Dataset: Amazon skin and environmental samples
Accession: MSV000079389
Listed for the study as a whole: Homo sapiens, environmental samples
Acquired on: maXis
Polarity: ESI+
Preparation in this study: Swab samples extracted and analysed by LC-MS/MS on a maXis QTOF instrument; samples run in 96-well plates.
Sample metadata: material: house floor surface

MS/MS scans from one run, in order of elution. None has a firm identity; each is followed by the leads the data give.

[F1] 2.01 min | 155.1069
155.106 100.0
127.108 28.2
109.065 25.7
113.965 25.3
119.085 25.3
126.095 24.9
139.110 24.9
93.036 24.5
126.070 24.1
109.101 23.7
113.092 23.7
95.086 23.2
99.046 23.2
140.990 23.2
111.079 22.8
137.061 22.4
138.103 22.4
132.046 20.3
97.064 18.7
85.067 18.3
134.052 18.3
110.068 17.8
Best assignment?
Composition C9H15O2+; not identified further.

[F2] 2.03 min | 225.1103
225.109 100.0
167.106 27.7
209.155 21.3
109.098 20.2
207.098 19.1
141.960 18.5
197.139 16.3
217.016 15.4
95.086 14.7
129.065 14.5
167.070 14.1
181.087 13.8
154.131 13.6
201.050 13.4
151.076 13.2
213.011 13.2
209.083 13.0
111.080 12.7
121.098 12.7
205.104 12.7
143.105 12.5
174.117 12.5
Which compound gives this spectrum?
Ion formula probably C10H18NaO4+.

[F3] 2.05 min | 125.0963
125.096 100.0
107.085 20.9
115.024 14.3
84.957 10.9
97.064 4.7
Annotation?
C8H13O+; most likely C8H12O as [M+H]+. No structure assigned. Estimated probability 0.75.
Ranked candidates for C8H12O [M+H]+: 2,5-bis(ethenyl)oxolane, C=CC1CCC(C=C)O1, p=4% | 2,3-Dimethyl-2-cyclohexen-1-one, CC1=C(C)C(=O)CCC1, p=4% | 2,4-bis(ethenyl)oxolane, C=CC1COC(C=C)C1, p=3% | none of these, p=89%
Annotated peaks: 97.064 C6H9O+ (loss of C2H4) | 107.085 C8H11+ (loss of H2O) | 125.096 C8H13O+ precursor

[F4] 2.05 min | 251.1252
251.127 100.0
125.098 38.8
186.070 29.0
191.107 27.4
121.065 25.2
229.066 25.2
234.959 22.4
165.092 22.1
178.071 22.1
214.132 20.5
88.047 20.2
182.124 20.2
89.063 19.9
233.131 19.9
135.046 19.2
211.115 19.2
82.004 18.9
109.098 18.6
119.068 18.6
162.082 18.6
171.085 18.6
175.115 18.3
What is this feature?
Ion formula probably C12H20NaO4+. Some main peaks are unassigned, so the spectrum may be mixed.

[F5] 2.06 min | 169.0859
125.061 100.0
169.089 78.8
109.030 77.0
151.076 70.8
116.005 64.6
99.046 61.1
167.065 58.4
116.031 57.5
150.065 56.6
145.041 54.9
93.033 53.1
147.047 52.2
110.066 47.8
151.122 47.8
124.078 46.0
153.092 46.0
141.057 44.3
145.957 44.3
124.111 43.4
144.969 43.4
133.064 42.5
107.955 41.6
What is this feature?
C9H13O3+; most likely C9H12O3 as [M+H]+. No structure assigned. Some main peaks are unassigned, so the spectrum may be mixed.

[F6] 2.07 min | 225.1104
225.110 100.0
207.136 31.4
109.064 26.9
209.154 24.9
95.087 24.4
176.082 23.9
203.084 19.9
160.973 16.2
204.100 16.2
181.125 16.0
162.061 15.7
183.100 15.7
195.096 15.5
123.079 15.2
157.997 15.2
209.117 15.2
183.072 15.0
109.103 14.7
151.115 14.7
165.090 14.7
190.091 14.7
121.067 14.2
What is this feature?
Ion formula probably C10H18NaO4+. This scan alone may not settle the call.

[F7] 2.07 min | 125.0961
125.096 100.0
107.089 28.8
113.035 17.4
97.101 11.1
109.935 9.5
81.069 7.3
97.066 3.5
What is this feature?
C8H13O+; most likely C8H12O as [M+H]+. No structure assigned.

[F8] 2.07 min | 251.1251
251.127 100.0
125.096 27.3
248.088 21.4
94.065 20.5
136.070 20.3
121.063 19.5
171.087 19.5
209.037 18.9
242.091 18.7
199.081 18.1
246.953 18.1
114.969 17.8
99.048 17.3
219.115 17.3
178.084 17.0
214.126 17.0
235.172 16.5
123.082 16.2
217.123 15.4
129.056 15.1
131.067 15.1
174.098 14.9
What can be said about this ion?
Ion formula probably C12H20NaO4+. This scan alone may not settle the call. Some main peaks are unassigned, so the spectrum may be mixed.

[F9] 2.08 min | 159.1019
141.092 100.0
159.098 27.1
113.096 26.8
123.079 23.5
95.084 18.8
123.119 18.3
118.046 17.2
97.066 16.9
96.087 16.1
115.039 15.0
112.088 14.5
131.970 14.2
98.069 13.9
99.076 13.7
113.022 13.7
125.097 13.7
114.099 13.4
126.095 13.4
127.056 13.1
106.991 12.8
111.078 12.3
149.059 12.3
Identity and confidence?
Composition C8H15O3+; not identified further.

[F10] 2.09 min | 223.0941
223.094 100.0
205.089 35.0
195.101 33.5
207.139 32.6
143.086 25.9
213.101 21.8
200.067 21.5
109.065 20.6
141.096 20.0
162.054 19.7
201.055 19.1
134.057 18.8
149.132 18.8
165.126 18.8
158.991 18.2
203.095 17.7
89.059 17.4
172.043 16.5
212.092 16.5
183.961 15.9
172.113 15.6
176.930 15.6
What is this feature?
Ion formula probably C10H16NaO4+. This scan alone may not settle the call. Some main peaks are unassigned, so the spectrum may be mixed.

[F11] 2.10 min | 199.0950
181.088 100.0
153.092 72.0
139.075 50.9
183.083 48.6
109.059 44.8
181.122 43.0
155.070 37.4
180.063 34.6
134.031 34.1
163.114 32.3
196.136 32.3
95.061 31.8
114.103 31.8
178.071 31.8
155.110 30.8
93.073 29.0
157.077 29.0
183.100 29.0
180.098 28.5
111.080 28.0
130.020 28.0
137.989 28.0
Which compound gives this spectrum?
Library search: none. No formula scored well. Low-mass fragments fit 95.061 C5H7N2+.

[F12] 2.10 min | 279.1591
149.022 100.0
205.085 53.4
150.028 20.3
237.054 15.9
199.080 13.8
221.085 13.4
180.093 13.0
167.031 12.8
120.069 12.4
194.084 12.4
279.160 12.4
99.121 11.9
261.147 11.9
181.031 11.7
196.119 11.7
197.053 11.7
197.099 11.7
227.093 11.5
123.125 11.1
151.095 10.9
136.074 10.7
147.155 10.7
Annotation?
C16H23O4+; most likely C16H22O4 as [M+H]+. No structure assigned.

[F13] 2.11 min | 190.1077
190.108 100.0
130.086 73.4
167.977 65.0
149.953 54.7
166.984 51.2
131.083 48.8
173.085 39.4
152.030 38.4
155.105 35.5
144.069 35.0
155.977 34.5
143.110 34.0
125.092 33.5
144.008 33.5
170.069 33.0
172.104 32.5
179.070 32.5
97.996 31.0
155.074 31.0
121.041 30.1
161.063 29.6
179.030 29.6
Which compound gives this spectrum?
Composition C8H16NO4+; not identified further. Some main peaks are unassigned, so the spectrum may be mixed.

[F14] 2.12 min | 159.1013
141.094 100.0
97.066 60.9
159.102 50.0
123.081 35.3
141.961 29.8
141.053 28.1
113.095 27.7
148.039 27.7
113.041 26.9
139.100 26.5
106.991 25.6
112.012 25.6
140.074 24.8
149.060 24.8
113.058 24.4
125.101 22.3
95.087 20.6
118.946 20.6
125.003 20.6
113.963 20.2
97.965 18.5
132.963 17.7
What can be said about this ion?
Ion formula probably C8H15O3+.

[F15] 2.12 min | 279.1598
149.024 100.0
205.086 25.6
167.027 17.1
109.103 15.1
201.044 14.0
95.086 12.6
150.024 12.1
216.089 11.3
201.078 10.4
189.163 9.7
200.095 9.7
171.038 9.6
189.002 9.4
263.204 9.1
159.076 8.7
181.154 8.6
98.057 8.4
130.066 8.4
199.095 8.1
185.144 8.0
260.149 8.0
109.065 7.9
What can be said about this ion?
Composition C16H23O4+; not identified further.

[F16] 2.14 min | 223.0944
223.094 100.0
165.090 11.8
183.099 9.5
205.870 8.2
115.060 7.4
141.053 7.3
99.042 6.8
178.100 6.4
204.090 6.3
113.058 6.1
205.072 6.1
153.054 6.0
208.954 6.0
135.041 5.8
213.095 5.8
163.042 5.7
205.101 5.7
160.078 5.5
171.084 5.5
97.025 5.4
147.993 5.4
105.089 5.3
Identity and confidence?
Ion formula probably C10H16NaO4+.

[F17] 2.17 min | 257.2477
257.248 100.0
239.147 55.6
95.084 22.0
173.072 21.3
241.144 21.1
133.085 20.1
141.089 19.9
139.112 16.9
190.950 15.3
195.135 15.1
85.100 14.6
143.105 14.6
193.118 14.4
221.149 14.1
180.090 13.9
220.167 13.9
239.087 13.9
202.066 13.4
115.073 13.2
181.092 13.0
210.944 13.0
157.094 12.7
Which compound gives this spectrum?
Ion formula probably C16H33O2+. Some main peaks are unassigned, so the spectrum may be mixed.

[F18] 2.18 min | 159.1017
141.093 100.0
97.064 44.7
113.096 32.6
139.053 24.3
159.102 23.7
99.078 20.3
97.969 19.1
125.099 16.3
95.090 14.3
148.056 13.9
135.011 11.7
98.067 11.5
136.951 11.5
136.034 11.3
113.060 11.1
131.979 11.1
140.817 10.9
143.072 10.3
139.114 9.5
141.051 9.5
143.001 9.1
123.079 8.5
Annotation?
Composition C8H15O3+; not identified further.

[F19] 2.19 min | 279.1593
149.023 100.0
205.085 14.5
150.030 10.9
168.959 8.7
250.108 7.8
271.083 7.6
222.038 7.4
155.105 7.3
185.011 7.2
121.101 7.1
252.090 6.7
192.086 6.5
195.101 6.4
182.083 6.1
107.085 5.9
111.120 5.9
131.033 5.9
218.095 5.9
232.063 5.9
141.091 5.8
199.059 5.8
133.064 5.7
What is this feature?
[M+H]+ of C16H22O4; a weak lead is Dibutyl phthalate, CCCCOC(=O)c1ccccc1C(=O)OCCCC or something close to it. Likely class: Benzene and substituted derivatives. Estimated probability 0.52.
Ranked candidates for C16H22O4 [M+H]+: Dibutyl phthalate, CCCCOC(=O)c1ccccc1C(=O)OCCCC, p=24% | Butyl isobutyl phthalate, CCCCOC(=O)c1ccccc1C(=O)OCC(C)C, p=11% | none of these, p=65%
Annotated peaks: 107.085 C8H11+ | 121.101 C9H13+ | 131.033 C5H7O4+ | 133.064 C9H9O+ | 141.091 C8H13O2+ | 149.023 C8H5O3+ | 150.030 C8H6O3+• | 195.101 C11H15O3+ (loss of C5H8O) | 205.085 C12H13O3+ (loss of C4H10O)

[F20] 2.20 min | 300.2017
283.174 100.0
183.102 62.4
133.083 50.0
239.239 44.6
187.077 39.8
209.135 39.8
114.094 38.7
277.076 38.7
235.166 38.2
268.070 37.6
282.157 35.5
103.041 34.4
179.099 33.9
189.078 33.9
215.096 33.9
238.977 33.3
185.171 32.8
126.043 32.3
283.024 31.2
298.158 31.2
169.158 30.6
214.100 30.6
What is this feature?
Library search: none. No formula scored well. Mass differences fit NH3 to 283.174.

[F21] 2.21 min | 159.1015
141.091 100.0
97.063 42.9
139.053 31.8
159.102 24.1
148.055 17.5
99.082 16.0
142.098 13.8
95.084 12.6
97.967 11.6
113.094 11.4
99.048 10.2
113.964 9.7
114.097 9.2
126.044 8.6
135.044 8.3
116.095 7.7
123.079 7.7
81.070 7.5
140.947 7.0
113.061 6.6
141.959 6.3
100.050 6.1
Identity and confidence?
Composition C8H15O3+; not identified further. This scan alone may not settle the call.

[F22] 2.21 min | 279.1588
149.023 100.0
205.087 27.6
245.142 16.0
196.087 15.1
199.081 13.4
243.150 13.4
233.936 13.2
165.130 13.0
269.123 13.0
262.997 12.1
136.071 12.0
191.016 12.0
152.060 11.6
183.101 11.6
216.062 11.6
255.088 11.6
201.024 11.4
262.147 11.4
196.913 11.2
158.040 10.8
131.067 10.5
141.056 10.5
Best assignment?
C16H23O4+; most likely C16H22O4 as [M+H]+. No structure assigned. Some main peaks are unassigned, so the spectrum may be mixed.
